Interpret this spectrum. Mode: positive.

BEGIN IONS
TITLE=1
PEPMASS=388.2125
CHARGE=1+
73.0870 11
87.0441 100 C4H7O2+
89.0596 88
117.8421 10
118.0861 62 C5H12NO2+
131.0699 16 C6H11O3+
133.0853 27
175.0989 14 C11H13NO+•
196.7688 11
358.9633 11
END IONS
Best ion formula, uncertain: C22H30NO5+. This scan alone may not settle the call. Estimated probability 0.66. Eluted at 87 s.

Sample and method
Source given for the study: built environment
MS platform: Q Exactive
This injection: setting: research building; method: C18 positive ESI Q Exactive Plus; material: cloth surface swab; extract: 50% ethanol; surface location: elevatorFloor
Study: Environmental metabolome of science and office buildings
